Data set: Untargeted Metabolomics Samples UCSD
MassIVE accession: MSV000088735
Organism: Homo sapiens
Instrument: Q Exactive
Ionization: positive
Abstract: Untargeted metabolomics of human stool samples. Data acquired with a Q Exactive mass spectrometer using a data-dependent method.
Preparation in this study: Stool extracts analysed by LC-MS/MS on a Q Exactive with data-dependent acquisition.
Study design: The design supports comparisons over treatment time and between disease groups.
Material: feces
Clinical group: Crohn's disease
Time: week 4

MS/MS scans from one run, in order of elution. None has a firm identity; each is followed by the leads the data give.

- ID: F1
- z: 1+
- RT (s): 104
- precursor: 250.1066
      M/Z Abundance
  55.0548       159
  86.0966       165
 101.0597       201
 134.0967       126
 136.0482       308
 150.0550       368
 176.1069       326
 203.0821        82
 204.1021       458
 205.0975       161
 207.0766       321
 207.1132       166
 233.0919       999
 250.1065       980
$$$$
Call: Neutral losses: CH2O2 to 204.1021, C2H2O3 to 176.1069. Low-mass fragments fit 134.0967 C9H12N+, 101.0597 C5H9O2+, 86.0966 C5H12N+, 55.0548 C4H7+. Possible markers: 86.0966 (leucine or isoleucine immonium). No formula scored well. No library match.

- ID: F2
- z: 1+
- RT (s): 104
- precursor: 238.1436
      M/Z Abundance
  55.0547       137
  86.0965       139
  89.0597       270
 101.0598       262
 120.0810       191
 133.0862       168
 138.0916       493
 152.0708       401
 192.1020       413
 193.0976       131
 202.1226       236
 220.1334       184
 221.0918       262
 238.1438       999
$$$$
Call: Ion C13H20NO3+, likely [M+H]+ of C13H19NO3; structure open.
Candidates for C13H19NO3 [M+H]+, with the chance of each: 7-Angelylretronecine, CC=C(C)C(=O)OC1CCN2CC=C(CO)C12 0.07 | 5-hydroxy-N-[2-(4-hydroxyphenyl)ethyl]pentanamide, O=C(CCCCO)NCCc1ccc(O)cc1 0.04 | 5-hydroxy-N-[4-(2-hydroxyethyl)phenyl]pentanamide, O=C(CCCCO)Nc1ccc(CCO)cc1 0.03 | other 0.86
Peak formulas, by exact mass: 55.0547: C4H7+ (loss of C9H13NO3) | 86.0965: C5H12N+ (loss of C8H8O3) | 101.0598: C5H9O2+ (loss of C8H11NO) | 120.0810: C8H10N+ (loss of C5H10O3) | 138.0916: C8H12NO+ (loss of C5H8O2) | 152.0708: C8H10NO2+ (loss of C5H10O) | 192.1020: C11H14NO2+ (loss of C2H6O) | 202.1226: C13H16NO+ (loss of 2 H2O) | 220.1334: C13H18NO2+ (loss of H2O) | 238.1438: C13H20NO3+ (precursor)

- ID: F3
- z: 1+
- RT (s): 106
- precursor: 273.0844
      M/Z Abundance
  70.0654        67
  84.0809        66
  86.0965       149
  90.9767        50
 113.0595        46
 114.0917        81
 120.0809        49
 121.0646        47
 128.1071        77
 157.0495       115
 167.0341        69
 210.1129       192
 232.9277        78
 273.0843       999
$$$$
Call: Ion formula C12H14N2NaO4+; adduct and structure open. Another ion of the same compound would help confirm this.

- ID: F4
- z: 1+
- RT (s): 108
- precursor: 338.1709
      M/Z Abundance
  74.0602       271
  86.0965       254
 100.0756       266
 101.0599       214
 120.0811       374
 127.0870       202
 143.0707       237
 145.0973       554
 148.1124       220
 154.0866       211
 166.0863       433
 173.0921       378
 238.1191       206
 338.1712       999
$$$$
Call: [M+H]+ of C16H23N3O5; a weak lead is Thr-Ala-Phe, CC(NC(=O)C(N)C(C)O)C(=O)NC(Cc1ccccc1)C(=O)O or something close to it.
Candidates for C16H23N3O5 [M+H]+, with the chance of each: Thr-Ala-Phe, CC(NC(=O)C(N)C(C)O)C(=O)NC(Cc1ccccc1)C(=O)O 0.31 | other 0.69
Peak formulas, by exact mass: 74.0602: C3H8NO+ | 86.0965: C5H12N+ | 100.0756: C5H10NO+ | 101.0599: C5H9O2+ | 120.0811: C8H10N+ | 127.0870: C6H11N2O+ | 143.0707: C7H11O3+ (loss of C9H13N3O2) | 145.0973: C6H13N2O2+ (loss of C10H11NO3) | 148.1124: C10H14N+ (loss of C6H10N2O5) | 154.0866: C8H12NO2+ (loss of C8H12N2O3) | 166.0863: C9H12NO2+ (loss of C7H12N2O3) | 173.0921: C7H13N2O3+ (loss of C9H11NO2) | 238.1191: C11H16N3O3+ (loss of C5H8O2) | 338.1712: C16H24N3O5+ (precursor)

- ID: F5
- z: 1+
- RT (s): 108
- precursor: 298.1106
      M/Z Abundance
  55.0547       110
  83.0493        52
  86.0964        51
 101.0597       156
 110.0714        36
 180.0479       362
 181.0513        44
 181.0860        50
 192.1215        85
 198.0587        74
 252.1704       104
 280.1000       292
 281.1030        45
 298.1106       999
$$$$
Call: Best ion formula, uncertain: C14H20NO4S+.
Peak formulas, by exact mass: 55.0547: C4H7+ | 83.0493: C5H7O+ | 86.0964: C5H12N+ | 101.0597: C5H9O2+ (loss of C9H11NO2S) | 180.0479: C9H10NOS+ (loss of C5H10O3) | 181.0860: C10H13O3+ (loss of C4H7NOS) | 198.0587: C9H12NO2S+ (loss of C5H8O2) | 280.1000: C14H18NO3S+ (loss of H2O) | 298.1106: C14H20NO4S+ (precursor)

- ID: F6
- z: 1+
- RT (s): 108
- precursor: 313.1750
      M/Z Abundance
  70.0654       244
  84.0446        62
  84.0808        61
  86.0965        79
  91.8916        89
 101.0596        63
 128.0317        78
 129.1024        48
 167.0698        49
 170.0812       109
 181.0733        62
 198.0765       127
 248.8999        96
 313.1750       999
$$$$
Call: Low-mass fragments fit 170.0812 C8H12NO3+, 129.1024 C6H13N2O+, 101.0596 C5H9O2+, 86.0965 C5H12N+, 84.0808 C5H10N+, 84.0446 C4H6NO+, 70.0654 C4H8N+. Possible markers: 86.0965 (leucine or isoleucine immonium), 84.0808 (lysine or pipecolate immonium), 84.0446 (glutamate or glutamine fragment). Formula candidates: C15H25N2O5+ 0.12. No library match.

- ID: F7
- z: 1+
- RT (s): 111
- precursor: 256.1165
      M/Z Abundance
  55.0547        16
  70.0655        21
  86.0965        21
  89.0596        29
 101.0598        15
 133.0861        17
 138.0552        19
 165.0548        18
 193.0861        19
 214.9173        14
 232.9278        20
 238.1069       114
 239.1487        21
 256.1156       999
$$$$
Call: Best ion formula, uncertain: C10H19NNaO5+. Another ion of the same compound would help confirm this.

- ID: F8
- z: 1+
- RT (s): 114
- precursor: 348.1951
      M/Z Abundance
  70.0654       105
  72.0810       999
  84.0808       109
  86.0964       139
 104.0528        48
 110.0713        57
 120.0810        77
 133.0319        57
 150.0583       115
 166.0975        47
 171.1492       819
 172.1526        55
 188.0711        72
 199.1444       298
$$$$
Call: [M+H]+ of C15H29N3O4S; a weak lead is Val-Val-Met, CSCCC(NC(=O)C(NC(=O)C(N)C(C)C)C(C)C)C(=O)O or something close to it.
Candidates for C15H29N3O4S [M+H]+, with the chance of each: Val-Val-Met, CSCCC(NC(=O)C(NC(=O)C(N)C(C)C)C(C)C)C(=O)O 0.55 | other 0.45
Peak formulas, by exact mass: 70.0654: C4H8N+ | 72.0810: C4H10N+ | 84.0808: C5H10N+ | 86.0964: C5H12N+ | 104.0528: C4H10NS+ | 110.0713: C5H8N3+ | 120.0810: C8H10N+ | 133.0319: C5H9O2S+ | 150.0583: C5H12NO2S+ (loss of C10H18N2O2) | 166.0975: C8H12N3O+ (loss of C7H18O3S) | 171.1492: C9H19N2O+ (loss of C6H11NO3S) | 188.0711: C11H10NO2+ (loss of C4H20N2O2S) | 199.1444: C10H19N2O2+ (loss of C5H11NO2S)

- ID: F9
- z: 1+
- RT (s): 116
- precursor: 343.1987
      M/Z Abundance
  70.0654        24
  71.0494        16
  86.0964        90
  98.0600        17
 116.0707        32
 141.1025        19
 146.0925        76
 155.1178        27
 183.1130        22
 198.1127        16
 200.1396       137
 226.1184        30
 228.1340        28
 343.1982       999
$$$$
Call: Ion C15H27N4O5+, likely [M+H]+ of C15H26N4O5; structure open.
Peak formulas, by exact mass: 70.0654: C4H8N+ | 71.0494: C4H7O+ | 86.0964: C5H12N+ | 98.0600: C5H8NO+ | 116.0707: C5H10NO2+ | 141.1025: C7H13N2O+ | 146.0925: C5H12N3O2+ (loss of C10H15NO3) | 155.1178: C8H15N2O+ (loss of C7H12N2O4) | 183.1130: C9H15N2O2+ (loss of C6H12N2O3) | 198.1127: C10H16NO3+ (loss of C5H11N3O2) | 200.1396: C9H18N3O2+ (loss of C6H9NO3) | 226.1184: C10H16N3O3+ (loss of C5H11NO2) | 228.1340: C10H18N3O3+ (loss of C5H9NO2) | 343.1982: C15H27N4O5+ (precursor)

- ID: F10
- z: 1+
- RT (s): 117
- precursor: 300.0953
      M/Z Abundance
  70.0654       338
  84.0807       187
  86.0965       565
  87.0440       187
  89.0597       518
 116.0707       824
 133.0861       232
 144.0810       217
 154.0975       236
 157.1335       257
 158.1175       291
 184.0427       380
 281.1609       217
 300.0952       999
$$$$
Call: Ion C13H15N3NaO4+, likely [M+Na]+ of C13H15N3O4; structure open. Another ion of the same compound would help confirm this.
Peak formulas, by exact mass: 70.0654: C4H8N+ | 84.0807: C5H10N+ | 86.0965: C5H12N+ | 87.0440: C4H7O2+ | 89.0597: C4H9O2+ | 116.0707: C5H10NO2+ (loss of C8H5N2NaO2) | 144.0810: C10H10N+ (loss of C3H5N2NaO4) | 154.0975: C7H12N3O+ (loss of C6H3NaO3) | 300.0952: C13H15N3NaO4+ (precursor)

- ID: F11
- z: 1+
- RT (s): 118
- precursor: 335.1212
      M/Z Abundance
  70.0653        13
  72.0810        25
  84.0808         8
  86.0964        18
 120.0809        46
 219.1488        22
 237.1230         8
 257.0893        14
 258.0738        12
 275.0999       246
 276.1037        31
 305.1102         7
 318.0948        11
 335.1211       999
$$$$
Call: Ion C14H20N2NaO6+, likely [M+Na]+ of C14H20N2O6; structure open.
Peak formulas, by exact mass: 70.0653: C4H8N+ | 72.0810: C4H10N+ | 86.0964: C5H12N+ | 120.0809: C8H10N+ | 257.0893: C12H14N2NaO3+ (loss of C2H6O3) | 258.0738: C12H13NNaO4+ (loss of C2H7NO2) | 275.0999: C12H16N2NaO4+ (loss of C2H4O2) | 318.0948: C14H17NNaO6+ (loss of NH3) | 335.1211: C14H20N2NaO6+ (precursor)

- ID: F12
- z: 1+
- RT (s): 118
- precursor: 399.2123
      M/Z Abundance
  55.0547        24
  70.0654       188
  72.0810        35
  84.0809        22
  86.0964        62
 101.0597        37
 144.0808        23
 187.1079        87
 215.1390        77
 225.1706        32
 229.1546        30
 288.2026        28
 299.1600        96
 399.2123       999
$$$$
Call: Low-mass fragments fit 144.0808 C10H10N+, 101.0597 C5H9O2+, 86.0964 C5H12N+, 84.0809 C5H10N+, 72.0810 C4H10N+, 70.0654 C4H8N+, 55.0547 C4H7+. Possible markers: 86.0964 (leucine or isoleucine immonium), 70.0654 (proline immonium). No formula scored well. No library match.

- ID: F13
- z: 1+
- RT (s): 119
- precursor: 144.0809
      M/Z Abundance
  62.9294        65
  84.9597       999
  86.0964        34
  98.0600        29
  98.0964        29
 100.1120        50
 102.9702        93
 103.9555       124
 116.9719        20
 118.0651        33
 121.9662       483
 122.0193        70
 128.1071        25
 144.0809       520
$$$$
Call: Best ion formula, uncertain: C10H10N+. Some main peaks are unassigned, so the spectrum may be mixed.

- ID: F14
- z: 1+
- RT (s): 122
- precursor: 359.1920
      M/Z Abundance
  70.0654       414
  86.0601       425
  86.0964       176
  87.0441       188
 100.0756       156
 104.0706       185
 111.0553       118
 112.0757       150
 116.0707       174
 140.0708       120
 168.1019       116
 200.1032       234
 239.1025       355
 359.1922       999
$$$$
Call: Ion C15H27N4O6+, likely [M+H]+ of C15H26N4O6; structure open. This scan alone may not settle the call.
Peak formulas, by exact mass: 70.0654: C4H8N+ | 86.0601: C4H8NO+ | 86.0964: C5H12N+ | 87.0441: C4H7O2+ | 100.0756: C5H10NO+ | 104.0706: C4H10NO2+ | 111.0553: C5H7N2O+ | 112.0757: C6H10NO+ | 116.0707: C5H10NO2+ | 140.0708: C7H10NO2+ | 168.1019: C9H14NO2+ (loss of C6H13N3O4) | 200.1032: C8H14N3O3+ (loss of C7H13NO3) | 239.1025: C11H15N2O4+ (loss of C4H12N2O2) | 359.1922: C15H27N4O6+ (precursor)

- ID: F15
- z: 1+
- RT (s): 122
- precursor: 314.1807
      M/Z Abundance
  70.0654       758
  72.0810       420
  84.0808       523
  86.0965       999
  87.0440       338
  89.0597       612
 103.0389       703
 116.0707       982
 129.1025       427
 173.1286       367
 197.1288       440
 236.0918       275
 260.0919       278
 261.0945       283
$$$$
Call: Best ion formula, uncertain: C12H28NO8+.
Peak formulas, by exact mass: 87.0440: C4H7O2+ | 89.0597: C4H9O2+ | 103.0389: C4H7O3+

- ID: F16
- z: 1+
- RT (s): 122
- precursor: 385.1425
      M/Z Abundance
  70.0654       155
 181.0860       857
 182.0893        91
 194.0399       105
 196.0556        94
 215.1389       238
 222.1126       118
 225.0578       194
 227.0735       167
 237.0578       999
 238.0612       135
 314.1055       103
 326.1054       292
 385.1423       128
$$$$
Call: Ion C17H25N2O6S+, likely [M+H]+ of C17H24N2O6S; structure open.
Peak formulas, by exact mass: 70.0654: C4H8N+ | 181.0860: C10H13O3+ | 194.0399: C10H10O2S+• | 215.1389: C10H19N2O3+ (loss of C7H6O3S) | 222.1126: C12H16NO3+ (loss of C5H9NO3S) | 225.0578: C11H13O3S+ (loss of C6H12N2O3) | 227.0735: C11H15O3S+ (loss of C6H10N2O3) | 237.0578: C12H13O3S+ (loss of C5H12N2O3) | 314.1055: C14H20NO5S+ (loss of C3H5NO) | 326.1054: C15H20NO5S+ (loss of C2H5NO) | 385.1423: C17H25N2O6S+ (precursor)

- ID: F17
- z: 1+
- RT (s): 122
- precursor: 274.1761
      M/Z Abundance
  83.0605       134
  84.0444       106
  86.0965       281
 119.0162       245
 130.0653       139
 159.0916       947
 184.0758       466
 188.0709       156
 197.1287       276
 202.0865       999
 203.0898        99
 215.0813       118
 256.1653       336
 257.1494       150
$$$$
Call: Neutral losses: NH3 to 257.1494, H2O to 256.1653. Low-mass fragments fit 86.0965 C5H12N+, 84.0444 C4H6NO+, 83.0605 C4H7N2+. No formula scored well. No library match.

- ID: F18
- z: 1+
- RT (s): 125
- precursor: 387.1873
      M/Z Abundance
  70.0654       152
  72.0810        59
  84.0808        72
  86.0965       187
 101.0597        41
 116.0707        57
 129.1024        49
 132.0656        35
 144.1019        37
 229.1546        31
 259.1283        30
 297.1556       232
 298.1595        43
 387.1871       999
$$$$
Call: Best ion formula, uncertain: C16H27N4O7+.
Peak formulas, by exact mass: 70.0654: C4H8N+ | 72.0810: C4H10N+ | 84.0808: C5H10N+ | 86.0965: C5H12N+ | 101.0597: C5H9O2+ | 116.0707: C5H10NO2+ | 129.1024: C6H13N2O+ | 132.0656: C5H10NO3+ | 144.1019: C7H14NO2+ | 229.1546: C11H21N2O3+ (loss of C5H6N2O4) | 259.1283: C11H19N2O5+ (loss of C5H8N2O2) | 297.1556: C13H21N4O4+ (loss of C3H6O3) | 387.1871: C16H27N4O7+ (precursor)

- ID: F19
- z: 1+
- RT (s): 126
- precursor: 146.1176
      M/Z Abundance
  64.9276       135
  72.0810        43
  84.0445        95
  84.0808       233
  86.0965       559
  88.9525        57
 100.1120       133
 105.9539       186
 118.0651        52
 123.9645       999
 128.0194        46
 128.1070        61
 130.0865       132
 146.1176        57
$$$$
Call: Ion formula C7H16NO2+; adduct and structure open. Some main peaks are unassigned, so the spectrum may be mixed.

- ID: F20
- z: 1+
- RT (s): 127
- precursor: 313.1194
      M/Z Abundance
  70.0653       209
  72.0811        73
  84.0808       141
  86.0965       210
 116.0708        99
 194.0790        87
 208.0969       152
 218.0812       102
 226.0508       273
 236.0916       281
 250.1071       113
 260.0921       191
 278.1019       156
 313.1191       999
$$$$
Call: Low-mass fragments fit 116.0708 C5H10NO2+, 86.0965 C5H12N+, 84.0808 C5H10N+, 72.0811 C4H10N+, 70.0653 C4H8N+. Possible markers: 86.0965 (leucine or isoleucine immonium), 84.0808 (lysine or pipecolate immonium), 70.0653 (proline immonium). No formula scored well. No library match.

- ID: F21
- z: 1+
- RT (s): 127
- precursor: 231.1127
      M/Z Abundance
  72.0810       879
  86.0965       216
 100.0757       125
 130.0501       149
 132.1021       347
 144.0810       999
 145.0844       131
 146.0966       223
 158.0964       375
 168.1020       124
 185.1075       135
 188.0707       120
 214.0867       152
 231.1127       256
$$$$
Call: Tentatively Tetrahydroharman-3-carboxylic acid, CC1NC(C(=O)O)Cc2c1[nH]c1ccccc21 (C13H14N2O2, [M+H]+).
Candidates for C13H14N2O2 [M+H]+, with the chance of each: Tetrahydroharman-3-carboxylic acid, CC1NC(C(=O)O)Cc2c1[nH]c1ccccc21 0.65 | CC1NCC(C(=O)O)c2c1[nH]c1ccccc21 0.04 | CC1c2c([nH]c3ccccc23)CNC1C(=O)O 0.03 | CC1(C(=O)O)NCCc2c1[nH]c1ccccc21 0.03 | other 0.25
Peak formulas, by exact mass: 72.0810: C4H10N+ (loss of C9H5NO2) | 100.0757: C5H10NO+ (loss of C8H5NO) | 144.0810: C10H10N+ (loss of C3H5NO2) | 146.0966: C10H12N+ (loss of C3H3NO2) | 158.0964: C11H12N+ (loss of C2H3NO2) | 185.1075: C12H13N2+ (loss of CH2O2) | 188.0707: C11H10NO2+ (loss of C2H5N) | 214.0867: C13H12NO2+ (loss of NH3) | 231.1127: C13H15N2O2+ (precursor)

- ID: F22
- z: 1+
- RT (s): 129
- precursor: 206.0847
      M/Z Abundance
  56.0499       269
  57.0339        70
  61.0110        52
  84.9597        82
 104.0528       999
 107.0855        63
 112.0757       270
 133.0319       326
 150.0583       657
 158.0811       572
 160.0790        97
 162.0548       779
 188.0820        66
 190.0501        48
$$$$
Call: [M+H]+ of C8H15NO3S, probably N-propanoyl-methionine, CCC(=O)NC(CCSC)C(=O)O. Likely class: Carboxylic acids and derivatives.
Candidates for C8H15NO3S [M+H]+, with the chance of each: N-propanoyl-methionine, CCC(=O)NC(CCSC)C(=O)O 0.75 | other 0.25
Peak formulas, by exact mass: 56.0499: C3H6N+ (loss of C5H10O3S) | 57.0339: C3H5O+ (loss of C5H11NO2S) | 61.0110: C2H5S+ (loss of C6H11NO3) | 104.0528: C4H10NS+ (loss of C4H6O3) | 107.0855: C8H11+ (loss of H5NO3S) | 112.0757: C6H10NO+ (loss of C2H6O2S) | 133.0319: C5H9O2S+ (loss of C3H7NO) | 150.0583: C5H12NO2S+ (loss of C3H4O) | 158.0811: C7H12NO3+ (loss of CH4S) | 160.0790: C7H14NOS+ (loss of CH2O2)

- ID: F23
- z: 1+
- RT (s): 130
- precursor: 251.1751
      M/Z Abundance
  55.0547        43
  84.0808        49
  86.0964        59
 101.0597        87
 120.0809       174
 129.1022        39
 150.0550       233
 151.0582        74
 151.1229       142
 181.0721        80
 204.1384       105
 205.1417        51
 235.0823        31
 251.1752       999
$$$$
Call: Best ion formula, uncertain: C14H23N2O2+.
Peak formulas, by exact mass: 55.0547: C4H7+ (loss of C10H16N2O2) | 84.0808: C5H10N+ (loss of C9H13NO2) | 86.0964: C5H12N+ (loss of C9H11NO2) | 101.0597: C5H9O2+ (loss of C9H14N2) | 120.0809: C8H10N+ (loss of C6H13NO2) | 129.1022: C6H13N2O+ (loss of C8H10O) | 150.0550: C8H8NO2+ (loss of C6H15N) | 151.1229: C9H15N2+ (loss of C5H8O2) | 204.1384: C13H18NO+ (loss of CH5NO) | 251.1752: C14H23N2O2+ (precursor)

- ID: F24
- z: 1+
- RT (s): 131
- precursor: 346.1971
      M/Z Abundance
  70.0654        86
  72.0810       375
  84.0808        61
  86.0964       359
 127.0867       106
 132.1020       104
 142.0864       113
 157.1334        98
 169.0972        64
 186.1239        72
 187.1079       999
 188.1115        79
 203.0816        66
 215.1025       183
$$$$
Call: [M+H]+ of C15H27N3O6; a weak lead is Asp-Val-Leu, CC(C)CC(NC(=O)C(NC(=O)C(N)CC(=O)O)C(C)C)C(=O)O or something close to it. Likely class: Polypeptides.
Candidates for C15H27N3O6 [M+H]+, with the chance of each: Asp-Val-Leu, CC(C)CC(NC(=O)C(NC(=O)C(N)CC(=O)O)C(C)C)C(=O)O 0.29 | Asp-Val-Ile, CCC(C)C(NC(=O)C(NC(=O)C(N)CC(=O)O)C(C)C)C(=O)O 0.12 | other 0.59
Peak formulas, by exact mass: 70.0654: C4H8N+ | 72.0810: C4H10N+ | 84.0808: C5H10N+ | 86.0964: C5H12N+ | 127.0867: C6H11N2O+ | 132.1020: C6H14NO2+ | 142.0864: C7H12NO2+ | 157.1334: C8H17N2O+ (loss of C7H11NO5) | 169.0972: C8H13N2O2+ (loss of C7H15NO4) | 186.1239: C8H16N3O2+ (loss of C7H12O4) | 187.1079: C8H15N2O3+ (loss of C7H13NO3) | 215.1025: C9H15N2O4+ (loss of C6H13NO2)

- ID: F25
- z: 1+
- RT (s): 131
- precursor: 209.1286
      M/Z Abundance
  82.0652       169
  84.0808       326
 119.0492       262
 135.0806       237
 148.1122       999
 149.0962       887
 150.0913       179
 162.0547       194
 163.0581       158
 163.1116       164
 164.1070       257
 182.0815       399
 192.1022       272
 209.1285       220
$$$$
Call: Best ion formula, uncertain: C11H17N2O2+.
Peak formulas, by exact mass: 82.0652: C5H8N+ (loss of C6H9NO2) | 84.0808: C5H10N+ (loss of C6H7NO2) | 119.0492: C8H7O+ (loss of C3H10N2O) | 135.0806: C9H11O+ (loss of C2H6N2O) | 148.1122: C10H14N+ (loss of CH3NO2) | 149.0962: C10H13O+ (loss of CH4N2O) | 150.0913: C9H12NO+ (loss of C2H5NO) | 164.1070: C10H14NO+ (loss of CH3NO) | 192.1022: C11H14NO2+ (loss of NH3) | 209.1285: C11H17N2O2+ (precursor)

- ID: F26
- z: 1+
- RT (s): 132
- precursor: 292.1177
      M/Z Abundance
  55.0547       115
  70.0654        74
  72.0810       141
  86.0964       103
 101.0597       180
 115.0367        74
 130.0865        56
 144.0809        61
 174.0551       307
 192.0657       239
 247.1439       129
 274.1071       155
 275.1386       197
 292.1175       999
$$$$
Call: Neutral losses: H2O to 274.1071. Low-mass fragments fit 144.0809 C10H10N+, 130.0865 C6H12NO2+, 101.0597 C5H9O2+, 86.0964 C5H12N+, 72.0810 C4H10N+, 70.0654 C4H8N+, 55.0547 C4H7+. Possible markers: 86.0964 (leucine or isoleucine immonium), 70.0654 (proline immonium). No formula scored well. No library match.

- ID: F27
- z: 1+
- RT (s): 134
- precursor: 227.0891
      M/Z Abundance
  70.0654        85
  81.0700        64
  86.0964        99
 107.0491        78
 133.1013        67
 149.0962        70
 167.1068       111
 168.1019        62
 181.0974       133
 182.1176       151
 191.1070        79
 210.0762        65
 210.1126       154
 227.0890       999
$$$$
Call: Low-mass fragments fit 81.0700 C6H9+, 70.0654 C4H8N+. Possible markers: 70.0654 (proline immonium). No formula scored well. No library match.

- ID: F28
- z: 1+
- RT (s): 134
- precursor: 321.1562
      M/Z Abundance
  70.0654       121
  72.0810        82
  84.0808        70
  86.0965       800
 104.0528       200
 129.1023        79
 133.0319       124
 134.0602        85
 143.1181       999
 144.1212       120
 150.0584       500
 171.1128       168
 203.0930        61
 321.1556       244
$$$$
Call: Low-mass fragments fit 171.1128 C8H15N2O2+, 143.1181 C7H15N2O+, 129.1023 C6H13N2O+, 86.0965 C5H12N+, 84.0808 C5H10N+, 72.0810 C4H10N+, 70.0654 C4H8N+. Possible markers: 86.0965 (leucine or isoleucine immonium). No formula scored well. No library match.

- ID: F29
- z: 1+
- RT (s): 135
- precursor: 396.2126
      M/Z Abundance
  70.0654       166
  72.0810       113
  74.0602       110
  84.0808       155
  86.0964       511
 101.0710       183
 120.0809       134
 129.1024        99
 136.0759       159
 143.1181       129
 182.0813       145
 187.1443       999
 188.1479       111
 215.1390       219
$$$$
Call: Ion C19H30N3O6+, likely [M+H]+ of C19H29N3O6; structure open. Likely class: Polypeptides.
Candidates for C19H29N3O6 [M+H]+, with the chance of each: Thr-Leu-Tyr, CC(C)CC(NC(=O)C(N)C(C)O)C(=O)NC(Cc1ccc(O)cc1)C(=O)O 0.27 | Thr-Ile-Tyr, CCC(C)C(NC(=O)C(N)C(C)O)C(=O)NC(Cc1ccc(O)cc1)C(=O)O 0.11 | other 0.62
Peak formulas, by exact mass: 70.0654: C4H8N+ | 72.0810: C4H10N+ | 74.0602: C3H8NO+ | 84.0808: C5H10N+ | 86.0964: C5H12N+ | 101.0710: C4H9N2O+ | 120.0809: C8H10N+ | 129.1024: C6H13N2O+ | 136.0759: C8H10NO+ | 143.1181: C7H15N2O+ | 182.0813: C9H12NO3+ | 187.1443: C9H19N2O2+ | 215.1390: C10H19N2O3+ (loss of C9H11NO3)
